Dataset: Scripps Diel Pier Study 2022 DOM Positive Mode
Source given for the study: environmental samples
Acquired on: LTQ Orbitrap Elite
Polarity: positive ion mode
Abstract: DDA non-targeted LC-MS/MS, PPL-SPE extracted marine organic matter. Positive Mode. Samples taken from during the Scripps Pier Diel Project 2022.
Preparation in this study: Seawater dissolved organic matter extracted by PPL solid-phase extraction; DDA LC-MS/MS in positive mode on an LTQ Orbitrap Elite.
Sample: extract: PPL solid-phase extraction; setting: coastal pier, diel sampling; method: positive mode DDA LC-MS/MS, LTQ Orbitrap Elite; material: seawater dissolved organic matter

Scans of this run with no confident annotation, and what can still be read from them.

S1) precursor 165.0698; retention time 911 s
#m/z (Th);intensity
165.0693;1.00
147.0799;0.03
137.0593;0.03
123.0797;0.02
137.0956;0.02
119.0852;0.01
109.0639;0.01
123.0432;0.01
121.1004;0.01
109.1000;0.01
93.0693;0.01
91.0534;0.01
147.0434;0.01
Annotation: No confident formula. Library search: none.

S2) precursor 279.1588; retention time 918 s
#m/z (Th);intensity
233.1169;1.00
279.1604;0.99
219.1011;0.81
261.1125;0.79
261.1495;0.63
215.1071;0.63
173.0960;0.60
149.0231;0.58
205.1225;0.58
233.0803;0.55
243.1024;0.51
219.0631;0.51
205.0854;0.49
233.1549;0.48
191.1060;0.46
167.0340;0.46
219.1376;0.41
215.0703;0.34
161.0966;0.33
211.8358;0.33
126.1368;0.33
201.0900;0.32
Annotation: Likely formula C16H22O4 ([M+H]+, ion C16H23O4+).

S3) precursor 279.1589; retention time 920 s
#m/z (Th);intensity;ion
261.1089;1.00;
233.1155;0.99;C14H17O3+ (loss of C2H6O)
279.1604;0.92;C16H23O4+ precursor
219.1008;0.88;C13H15O3+ (loss of C3H8O)
261.1476;0.77;C16H21O3+ (loss of H2O)
149.0223;0.72;C8H5O3+
205.0855;0.57;C12H13O3+ (loss of C4H10O)
215.1065;0.50;C14H15O2+ (loss of C2H8O2)
205.1223;0.45;C13H17O2+ (loss of C3H6O2)
219.1372;0.43;C14H19O2+ (loss of C2H4O2)
191.1054;0.42;C12H15O2+ (loss of C4H8O2)
243.0999;0.40;
219.0627;0.39;
187.1096;0.36;
177.0907;0.27;C11H13O2+
204.0416;0.27;
237.1944;0.26;
209.9696;0.25;
145.0642;0.24;C10H9O+
177.0563;0.23;
92.0620;0.23;C7H8+•
173.1322;0.21;C13H17+
Annotation: Likely formula C16H22O4 ([M+H]+, ion C16H23O4+).

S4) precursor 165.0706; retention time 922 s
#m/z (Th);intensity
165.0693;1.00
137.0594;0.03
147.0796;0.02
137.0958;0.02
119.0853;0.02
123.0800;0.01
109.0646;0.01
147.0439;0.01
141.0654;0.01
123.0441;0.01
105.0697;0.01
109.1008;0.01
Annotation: No confident formula. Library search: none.

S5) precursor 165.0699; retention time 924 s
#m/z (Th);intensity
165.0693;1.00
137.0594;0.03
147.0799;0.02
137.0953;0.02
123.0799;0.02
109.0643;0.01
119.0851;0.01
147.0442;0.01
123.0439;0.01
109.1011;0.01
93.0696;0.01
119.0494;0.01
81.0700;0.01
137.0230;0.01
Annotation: No confident formula. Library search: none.

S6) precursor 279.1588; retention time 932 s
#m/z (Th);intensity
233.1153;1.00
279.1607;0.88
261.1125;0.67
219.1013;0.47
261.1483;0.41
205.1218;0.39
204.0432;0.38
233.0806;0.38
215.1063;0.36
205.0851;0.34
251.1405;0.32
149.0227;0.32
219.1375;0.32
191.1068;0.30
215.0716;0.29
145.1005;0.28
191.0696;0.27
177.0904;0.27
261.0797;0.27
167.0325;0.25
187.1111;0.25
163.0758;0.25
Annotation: Probably not a sample metabolite as such: calcium adduct ion, CaC13H28O2Na+.

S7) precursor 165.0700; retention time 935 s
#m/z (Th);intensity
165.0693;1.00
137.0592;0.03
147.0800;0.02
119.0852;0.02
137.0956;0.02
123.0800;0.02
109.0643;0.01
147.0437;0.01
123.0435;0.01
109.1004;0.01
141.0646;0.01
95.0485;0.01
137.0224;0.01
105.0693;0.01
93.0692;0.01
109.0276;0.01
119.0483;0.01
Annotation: No confident formula. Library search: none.

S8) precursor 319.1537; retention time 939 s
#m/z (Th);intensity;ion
319.1543;1.00;C18H23O5+ precursor
273.1117;0.28;C16H17O4+ (loss of C2H6O)
301.1425;0.26;C18H21O4+ (loss of H2O)
273.1470;0.25;C17H21O3+ (loss of CH2O2)
259.1313;0.19;C16H19O3+ (loss of C2H4O2)
301.1083;0.19;
255.1356;0.17;
231.0995;0.16;
255.1008;0.16;C16H15O3+ (loss of C2H8O2)
245.1162;0.15;C15H17O3+ (loss of C3H6O2)
231.1371;0.14;C15H19O2+ (loss of C3H4O3)
283.1311;0.13;C18H19O3+ (loss of 2 H2O)
227.1051;0.13;C15H15O2+ (loss of C3H8O3)
241.1199;0.11;
201.0898;0.11;C13H13O2+
229.1200;0.11;
189.0891;0.10;
259.0970;0.10;
203.1056;0.10;C13H15O2+
301.1776;0.10;
98.9830;0.09;
273.0736;0.09;
Annotation: Likely formula C18H22O5 ([M+H]+, ion C18H23O5+).

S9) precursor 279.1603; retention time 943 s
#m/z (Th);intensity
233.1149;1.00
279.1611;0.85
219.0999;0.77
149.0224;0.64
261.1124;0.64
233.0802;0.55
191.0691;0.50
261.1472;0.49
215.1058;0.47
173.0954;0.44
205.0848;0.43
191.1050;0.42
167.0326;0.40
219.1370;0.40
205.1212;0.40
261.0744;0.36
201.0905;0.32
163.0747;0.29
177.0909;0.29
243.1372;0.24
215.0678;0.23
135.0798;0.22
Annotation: Low-mass fragments fit 135.0798 C9H11O+. No confident formula. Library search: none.

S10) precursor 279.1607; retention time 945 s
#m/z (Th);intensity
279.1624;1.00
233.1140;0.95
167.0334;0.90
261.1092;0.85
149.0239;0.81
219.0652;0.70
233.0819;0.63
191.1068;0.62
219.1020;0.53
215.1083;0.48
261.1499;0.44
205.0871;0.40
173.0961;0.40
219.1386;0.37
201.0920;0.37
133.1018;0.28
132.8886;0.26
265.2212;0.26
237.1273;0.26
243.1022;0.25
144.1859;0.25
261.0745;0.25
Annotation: Losses from the precursor: H2O to 261.1499, C2H4O2 to 219.1386, C6H10O4 to 133.1018. No confident formula. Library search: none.

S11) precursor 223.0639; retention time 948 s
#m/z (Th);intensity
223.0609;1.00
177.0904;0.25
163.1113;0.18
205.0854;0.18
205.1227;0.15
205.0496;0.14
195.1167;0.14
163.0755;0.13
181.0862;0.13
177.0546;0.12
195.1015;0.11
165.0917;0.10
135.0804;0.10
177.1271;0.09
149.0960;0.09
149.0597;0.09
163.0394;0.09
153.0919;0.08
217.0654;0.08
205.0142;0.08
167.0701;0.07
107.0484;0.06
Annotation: Probably not a sample metabolite as such: calcium adduct ion, CaC10H15O3+.

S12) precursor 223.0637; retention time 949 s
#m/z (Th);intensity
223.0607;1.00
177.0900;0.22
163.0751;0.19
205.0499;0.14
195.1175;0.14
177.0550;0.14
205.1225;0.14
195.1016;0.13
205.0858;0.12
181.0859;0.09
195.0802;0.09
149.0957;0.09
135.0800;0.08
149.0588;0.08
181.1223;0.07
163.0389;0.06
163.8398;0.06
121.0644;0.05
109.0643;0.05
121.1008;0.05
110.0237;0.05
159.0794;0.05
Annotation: Probably not a sample metabolite as such: calcium adduct ion, CaC10H15O3+.

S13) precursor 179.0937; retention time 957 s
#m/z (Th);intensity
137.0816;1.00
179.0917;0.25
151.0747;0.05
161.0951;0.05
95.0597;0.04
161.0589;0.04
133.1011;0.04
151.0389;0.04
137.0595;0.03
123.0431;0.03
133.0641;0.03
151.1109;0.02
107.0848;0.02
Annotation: Losses from the precursor: C2H2O to 137.0816. Low-mass fragments fit 137.0816 C6H9N4+. No confident formula. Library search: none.
